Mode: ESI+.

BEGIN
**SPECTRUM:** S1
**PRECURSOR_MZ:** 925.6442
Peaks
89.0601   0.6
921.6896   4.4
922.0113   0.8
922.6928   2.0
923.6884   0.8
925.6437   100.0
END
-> Best ion formula, uncertain: C46H94NaO16+. Another ion of the same compound would help confirm this. tR 7.6 min.

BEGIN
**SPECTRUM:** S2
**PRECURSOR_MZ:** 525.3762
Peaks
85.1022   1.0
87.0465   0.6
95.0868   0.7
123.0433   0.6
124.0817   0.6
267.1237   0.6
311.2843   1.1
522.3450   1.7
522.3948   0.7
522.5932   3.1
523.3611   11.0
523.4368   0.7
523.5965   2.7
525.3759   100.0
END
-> Ion formula C28H54NaO7+; adduct and structure open. This scan alone may not settle the call. tR 7.6 min.

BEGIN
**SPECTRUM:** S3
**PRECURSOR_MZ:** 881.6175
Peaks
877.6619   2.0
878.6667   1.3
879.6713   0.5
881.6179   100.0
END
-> Best ion formula, uncertain: C44H90NaO15+. Another ion of the same compound would help confirm this. tR 7.6 min.

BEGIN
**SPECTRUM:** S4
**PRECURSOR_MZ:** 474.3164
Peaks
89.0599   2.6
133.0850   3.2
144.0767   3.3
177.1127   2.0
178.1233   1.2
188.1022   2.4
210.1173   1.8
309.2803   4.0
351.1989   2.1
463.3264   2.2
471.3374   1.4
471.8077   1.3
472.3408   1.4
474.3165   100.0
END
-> Small ions: 144.0767 C5H10N3O2+, 89.0599 C4H9O2+. Often a marker: 89.0599 (polyethylene glycol unit); isomers are possible. tR 7.6 min.

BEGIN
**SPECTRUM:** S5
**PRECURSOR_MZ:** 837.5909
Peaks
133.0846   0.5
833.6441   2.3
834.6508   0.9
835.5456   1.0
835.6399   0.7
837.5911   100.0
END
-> Best ion formula, uncertain: C42H86NaO14+. Another ion of the same compound would help confirm this. tR 7.6 min.

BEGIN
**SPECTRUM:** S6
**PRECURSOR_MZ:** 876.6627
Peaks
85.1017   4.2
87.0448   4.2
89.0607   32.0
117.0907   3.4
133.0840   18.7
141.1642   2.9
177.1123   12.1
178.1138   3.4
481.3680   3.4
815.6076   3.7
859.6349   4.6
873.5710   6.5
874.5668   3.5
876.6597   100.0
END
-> Best ion formula, uncertain: C44H94NO15+. This scan alone may not settle the call. tR 7.6 min.

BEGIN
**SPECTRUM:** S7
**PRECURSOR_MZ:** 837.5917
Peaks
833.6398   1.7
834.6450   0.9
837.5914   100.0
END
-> Ion formula C42H86NaO14+; adduct and structure open. Another ion of the same compound would help confirm this. tR 7.6 min.

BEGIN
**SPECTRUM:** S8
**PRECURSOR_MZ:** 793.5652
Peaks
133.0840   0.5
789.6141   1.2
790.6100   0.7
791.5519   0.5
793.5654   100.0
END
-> Best ion formula, uncertain: C40H82NaO13+. Another ion of the same compound would help confirm this. tR 7.6 min.

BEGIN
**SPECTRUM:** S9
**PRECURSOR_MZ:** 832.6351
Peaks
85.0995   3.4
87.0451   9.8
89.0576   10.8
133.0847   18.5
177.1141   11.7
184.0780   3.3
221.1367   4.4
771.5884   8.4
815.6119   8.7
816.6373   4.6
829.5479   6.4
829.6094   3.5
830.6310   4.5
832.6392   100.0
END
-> Best ion formula, uncertain: C42H90NO14+. tR 7.6 min.

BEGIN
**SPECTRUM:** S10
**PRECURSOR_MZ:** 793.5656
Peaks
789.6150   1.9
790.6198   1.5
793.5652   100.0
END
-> Best ion formula, uncertain: C40H82NaO13+. Another ion of the same compound would help confirm this. tR 7.6 min.

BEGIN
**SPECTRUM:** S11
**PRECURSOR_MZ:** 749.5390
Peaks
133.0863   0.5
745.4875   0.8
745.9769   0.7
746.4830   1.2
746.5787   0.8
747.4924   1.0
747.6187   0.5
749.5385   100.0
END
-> Best ion formula, uncertain: C38H78NaO12+. Another ion of the same compound would help confirm this. tR 7.6 min.

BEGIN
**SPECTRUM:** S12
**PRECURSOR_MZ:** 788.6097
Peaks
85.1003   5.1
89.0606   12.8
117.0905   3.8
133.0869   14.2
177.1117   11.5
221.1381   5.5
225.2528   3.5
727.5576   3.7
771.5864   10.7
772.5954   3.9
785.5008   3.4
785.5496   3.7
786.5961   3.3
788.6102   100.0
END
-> C40H86NO13+; most likely C40H82O13 as [M+NH4]+. No structure assigned. tR 7.6 min.

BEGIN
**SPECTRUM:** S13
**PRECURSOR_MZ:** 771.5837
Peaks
87.0443   12.2 C4H7O2+
89.0597   39.3 C4H9O2+
127.1478   7.0 C9H19+
133.0854   52.2
177.1136   22.9
265.1619   8.7
309.1945   9.6
313.3103   11.6 C20H41O2+
353.2152   7.8 C16H33O8+
357.3344   8.4
547.3307   9.1 C24H51O13+
768.5084   9.4
769.5099   10.4
771.5811   100.0 C40H83O13+ precursor
END
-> Best ion formula, uncertain: C40H83O13+. This scan alone may not settle the call. Confidence 0.73. tR 7.6 min.
Structure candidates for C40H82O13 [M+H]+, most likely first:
  0.19 CCCCCCCCCCCCCCCCOCCOCCOCCOCCOCCOCCOCCOCCOCCOCCOCCOCCO
  0.81 none of these

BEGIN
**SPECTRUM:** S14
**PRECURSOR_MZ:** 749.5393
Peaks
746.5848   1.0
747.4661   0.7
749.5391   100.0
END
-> Best ion formula, uncertain: C38H78NaO12+. Another ion of the same compound would help confirm this. tR 7.6 min.

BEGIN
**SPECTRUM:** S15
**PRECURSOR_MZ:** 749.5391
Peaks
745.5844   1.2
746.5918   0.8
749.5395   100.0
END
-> Best ion formula, uncertain: C38H78NaO12+. Another ion of the same compound would help confirm this. tR 7.7 min.

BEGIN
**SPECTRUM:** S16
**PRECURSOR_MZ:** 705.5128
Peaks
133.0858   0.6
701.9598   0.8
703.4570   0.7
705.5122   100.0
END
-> Best ion formula, uncertain: C36H74NaO11+. Another ion of the same compound would help confirm this. tR 7.7 min.

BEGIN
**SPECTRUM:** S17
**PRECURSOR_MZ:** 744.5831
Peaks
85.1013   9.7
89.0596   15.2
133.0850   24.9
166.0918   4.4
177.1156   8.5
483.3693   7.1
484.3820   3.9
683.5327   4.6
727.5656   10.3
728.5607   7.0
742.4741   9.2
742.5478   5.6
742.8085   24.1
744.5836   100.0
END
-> Best ion formula, uncertain: C38H82NO12+. tR 7.7 min.

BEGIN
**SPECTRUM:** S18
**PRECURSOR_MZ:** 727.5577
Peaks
87.0450   12.5
89.0598   51.7 C4H9O2+
97.1018   14.6 C7H13+
117.0908   14.1 C6H13O2+
133.0852   46.5
177.1121   34.8
221.1364   19.1
309.1972   13.4
313.3096   33.5 C20H41O2+
353.2155   12.9 C16H33O8+
357.3241   10.8
723.9648   12.9
724.4603   12.9
727.5527   100.0 C38H79O12+ precursor
END
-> Best ion formula, uncertain: C38H79O12+. Likely class: Organooxygen compounds. Confidence 0.58. tR 7.7 min.
Structure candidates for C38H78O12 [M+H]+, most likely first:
  0.32 CCCCCCCCCCCCCCCCOCCOCCOCCOCCOCCOCCOCCOCCOCCOCCOCCO
  0.68 none of these

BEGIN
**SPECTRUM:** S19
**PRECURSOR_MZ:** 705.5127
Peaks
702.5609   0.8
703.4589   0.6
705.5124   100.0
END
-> Best ion formula, uncertain: C36H74NaO11+. Another ion of the same compound would help confirm this. tR 7.7 min.

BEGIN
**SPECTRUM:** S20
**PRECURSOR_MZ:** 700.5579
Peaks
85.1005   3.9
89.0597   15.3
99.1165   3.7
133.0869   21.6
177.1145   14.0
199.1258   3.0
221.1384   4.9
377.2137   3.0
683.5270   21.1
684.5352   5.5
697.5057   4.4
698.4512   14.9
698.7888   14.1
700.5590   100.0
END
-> Best ion formula, uncertain: C36H78NO11+. tR 7.7 min.

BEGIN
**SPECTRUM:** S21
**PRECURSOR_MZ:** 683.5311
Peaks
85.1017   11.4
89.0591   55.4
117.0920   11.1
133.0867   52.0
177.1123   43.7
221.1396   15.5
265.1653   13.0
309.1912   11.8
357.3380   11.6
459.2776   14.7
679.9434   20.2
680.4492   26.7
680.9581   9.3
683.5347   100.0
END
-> Small ions: 89.0591 C4H9O2+, 85.1017 C6H13+. Often a marker: 89.0591 (polyethylene glycol unit); isomers are possible. tR 7.7 min.

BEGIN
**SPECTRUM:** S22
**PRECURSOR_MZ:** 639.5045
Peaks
89.0592   63.9
90.0631   13.9
117.0901   14.2 C6H13O2+
133.0851   90.9
177.1119   42.4
221.1392   17.2
265.1661   15.1
269.2842   16.1 C18H37O+
313.3120   29.5
357.3324   21.4
415.2509   18.7
635.9161   25.2
636.4121   16.3
639.5065   100.0 C34H71O10+ precursor
END
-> Best ion formula, uncertain: C34H71O10+. This scan alone may not settle the call. Confidence 0.78. tR 7.7 min.
Structure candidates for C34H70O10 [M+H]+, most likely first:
  0.15 CCCCCCCCCCCCCCCCOCCOCCOCCOCCOCCOCCOCCOCCOCCO
  0.04 CC(C)(C)OCCCCCCCCCCCCCCOCCOCCOCCOCCOCCOCCOCCOCCO
  0.81 none of these

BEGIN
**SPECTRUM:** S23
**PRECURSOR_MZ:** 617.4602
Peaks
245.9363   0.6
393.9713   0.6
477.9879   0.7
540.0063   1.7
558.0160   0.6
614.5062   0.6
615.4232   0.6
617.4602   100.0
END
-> Best ion formula, uncertain: C32H66NaO9+. Another ion of the same compound would help confirm this. tR 7.7 min.

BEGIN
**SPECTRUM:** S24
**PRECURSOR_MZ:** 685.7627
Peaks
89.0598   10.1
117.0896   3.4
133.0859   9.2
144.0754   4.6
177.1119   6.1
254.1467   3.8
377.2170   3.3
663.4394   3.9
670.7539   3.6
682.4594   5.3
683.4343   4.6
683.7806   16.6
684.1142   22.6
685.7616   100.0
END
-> Small ions: 89.0598 C4H9O2+. Often a marker: 89.0598 (polyethylene glycol unit); isomers are possible. tR 7.7 min.

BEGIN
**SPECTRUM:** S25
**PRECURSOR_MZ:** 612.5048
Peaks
85.1014   10.3 C6H13+
89.0605   26.5
133.0874   22.4
141.1623   5.2
155.0990   6.3
177.1123   19.6
551.4535   16.0 C30H63O8+ loss of C2H7NO
552.4584   9.0
553.4520   5.7
595.4800   52.8 C32H67O9+ loss of NH3
596.4828   27.6
609.5142   7.4
610.9285   9.6
612.5032   100.0 C32H70NO9+ precursor
END
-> [M+NH4]+ of C32H66O9; probably CCCCCCCCCCCCCCCCOCCOCCOCCOCCOCCOCCOCCOCCO or a near isomer. Confidence 0.71. tR 7.7 min.
Structure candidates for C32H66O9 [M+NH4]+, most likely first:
  0.71 CCCCCCCCCCCCCCCCOCCOCCOCCOCCOCCOCCOCCOCCO
  0.29 none of these

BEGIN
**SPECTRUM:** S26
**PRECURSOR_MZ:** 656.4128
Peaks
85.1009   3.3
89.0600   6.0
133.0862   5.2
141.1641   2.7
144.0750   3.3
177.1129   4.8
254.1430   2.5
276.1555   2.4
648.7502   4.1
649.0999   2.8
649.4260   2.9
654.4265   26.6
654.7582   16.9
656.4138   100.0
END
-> Small ions: 141.1641 C10H21+, 89.0600 C4H9O2+, 85.1009 C6H13+. Often a marker: 89.0600 (polyethylene glycol unit); isomers are possible. tR 7.7 min.

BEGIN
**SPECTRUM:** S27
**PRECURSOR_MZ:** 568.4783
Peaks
85.1014   18.3 C6H13+
89.0596   33.5
133.0858   26.9
177.1117   13.8
195.1191   5.1
221.1381   4.6
327.2019   11.7 C14H31O8+
357.3392   4.9
507.4258   6.9 C28H59O7+ loss of C2H7NO
551.4499   88.9 C30H63O8+ loss of NH3
552.4548   40.2
553.4536   8.5
565.4017   4.3
568.4788   100.0 C30H66NO8+ precursor
END
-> [M+NH4]+ of C30H62O8; a weak lead is CCCCCCCCCCCCCCCCOCCOCCOCCOCCOCCOCCOCCO or something close to it. Likely class: Organooxygen compounds. Confidence 0.65. tR 7.7 min.
Structure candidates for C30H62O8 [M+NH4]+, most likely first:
  0.65 CCCCCCCCCCCCCCCCOCCOCCOCCOCCOCCOCCOCCO
  0.35 none of these

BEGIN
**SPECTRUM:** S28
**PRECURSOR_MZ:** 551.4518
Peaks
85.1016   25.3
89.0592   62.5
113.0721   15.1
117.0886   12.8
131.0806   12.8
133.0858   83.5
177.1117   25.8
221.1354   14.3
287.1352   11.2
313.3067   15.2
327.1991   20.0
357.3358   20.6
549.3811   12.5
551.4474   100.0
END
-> Small ions: 89.0592 C4H9O2+, 85.1016 C6H13+. Often a marker: 89.0592 (polyethylene glycol unit); isomers are possible. tR 7.7 min.

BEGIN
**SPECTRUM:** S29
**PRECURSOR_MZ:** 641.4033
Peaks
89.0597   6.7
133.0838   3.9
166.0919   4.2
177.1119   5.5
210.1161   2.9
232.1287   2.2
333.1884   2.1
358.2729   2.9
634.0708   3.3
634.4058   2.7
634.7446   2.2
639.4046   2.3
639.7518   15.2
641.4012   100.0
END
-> Best ion formula, uncertain: C36H58NaO8+. This scan alone may not settle the call. tR 7.8 min.
